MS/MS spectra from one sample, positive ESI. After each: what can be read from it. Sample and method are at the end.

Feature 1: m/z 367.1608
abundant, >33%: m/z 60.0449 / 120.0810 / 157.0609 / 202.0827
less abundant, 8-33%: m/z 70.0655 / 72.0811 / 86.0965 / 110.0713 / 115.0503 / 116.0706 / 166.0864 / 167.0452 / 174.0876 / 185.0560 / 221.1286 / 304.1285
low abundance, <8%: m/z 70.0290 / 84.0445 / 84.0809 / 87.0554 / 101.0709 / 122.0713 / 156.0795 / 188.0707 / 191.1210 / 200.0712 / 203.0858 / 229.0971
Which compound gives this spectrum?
[M+H]+ of C16H22N4O6; a weak lead is Ser-Asn-Phe, NC(=O)CC(NC(=O)C(N)CO)C(=O)NC(Cc1ccccc1)C(=O)O or something close to it. (p = 0.54). RT 1.1 min.
Assigned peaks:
60.0449: C2H6NO+
70.0290: C3H4NO+
70.0655: C4H8N+
72.0811: C4H10N+
84.0445: C4H6NO+
84.0809: C5H10N+
86.0965: C5H12N+
87.0554: C3H7N2O+
101.0709: C4H9N2O+
110.0713: C5H8N3+
115.0503: C4H7N2O2+
116.0706: C5H10NO2+
120.0810: C8H10N+
122.0713: C6H8N3+
157.0609: C6H9N2O3+
166.0864: C9H12NO2+
167.0452: C7H7N2O3+
174.0876: C6H12N3O3+
185.0560: C7H9N2O4+
188.0707: C11H10NO2+
200.0712: C12H10NO2+
202.0827: C7H12N3O4+
221.1286: C12H17N2O2+
229.0971: C13H13N2O2+
304.1285: C15H18N3O4+
Candidates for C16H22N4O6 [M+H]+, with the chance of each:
Ser-Asn-Phe, NC(=O)CC(NC(=O)C(N)CO)C(=O)NC(Cc1ccccc1)C(=O)O: 54%
other: 46%

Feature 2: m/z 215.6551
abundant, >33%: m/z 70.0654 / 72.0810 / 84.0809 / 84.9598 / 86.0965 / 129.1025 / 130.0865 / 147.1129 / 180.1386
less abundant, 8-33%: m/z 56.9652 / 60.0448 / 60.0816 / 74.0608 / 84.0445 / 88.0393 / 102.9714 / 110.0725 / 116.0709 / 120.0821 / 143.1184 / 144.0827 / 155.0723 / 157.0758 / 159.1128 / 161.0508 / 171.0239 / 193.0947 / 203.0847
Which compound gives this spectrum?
No confident match or formula. RT 1.2 min.

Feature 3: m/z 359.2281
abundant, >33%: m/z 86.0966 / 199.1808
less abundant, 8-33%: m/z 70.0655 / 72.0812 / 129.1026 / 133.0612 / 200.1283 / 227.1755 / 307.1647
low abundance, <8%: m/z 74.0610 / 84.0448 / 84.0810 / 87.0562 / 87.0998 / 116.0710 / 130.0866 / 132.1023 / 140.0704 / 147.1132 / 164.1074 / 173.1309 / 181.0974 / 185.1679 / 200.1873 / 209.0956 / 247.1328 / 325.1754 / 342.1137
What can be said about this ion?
[M+H]+ of C16H30N4O5; a weak lead is Ile-Leu-Asn, CCC(C)C(N)C(=O)NC(CC(C)C)C(=O)NC(CC(N)=O)C(=O)O or something close to it. Likely class: Polypeptides. (p = 0.50). RT 1.2 min.
Assigned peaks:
70.0655: C4H8N+
72.0812: C4H10N+
84.0448: C4H6NO+
84.0810: C5H10N+
86.0966: C5H12N+
116.0710: C5H10NO2+
129.1026: C6H13N2O+
130.0866: C6H12NO2+
132.1023: C6H14NO2+
133.0612: C4H9N2O3+
147.1132: C6H15N2O2+
164.1074: C10H14NO+
181.0974: C9H13N2O2+
199.1808: C11H23N2O+
200.1283: C10H18NO3+
227.1755: C12H23N2O2+
Candidates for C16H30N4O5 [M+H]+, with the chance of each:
Ile-Leu-Asn, CCC(C)C(N)C(=O)NC(CC(C)C)C(=O)NC(CC(N)=O)C(=O)O: 10%
Leu-Leu-Asn, CC(C)CC(N)C(=O)NC(CC(C)C)C(=O)NC(CC(N)=O)C(=O)O: 6%
Leu-Ile-Asn, CCC(C)C(NC(=O)C(N)CC(C)C)C(=O)NC(CC(N)=O)C(=O)O: 5%
Ile-Ile-Asn, CCC(C)C(N)C(=O)NC(C(=O)NC(CC(N)=O)C(=O)O)C(C)CC: 5%
other: 74%

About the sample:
Source: Mus musculus
Instrument: Q-Exactive
Preparation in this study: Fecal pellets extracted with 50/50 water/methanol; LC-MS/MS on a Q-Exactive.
Time: collection 2
Medium: high-fat diet
Latitude and longitude as deposited: 32.84 N, 117.26 W
Extract: 50/50 water/methanol
Cage: 12
Dose: 4 weeks
Treatment: room air control
Setting: On counter
Material: feces
Genotype: LDLR knockout
Project: Mouse Fecal Metabolites
Tags: Mouse, Fecal, Feces
Repository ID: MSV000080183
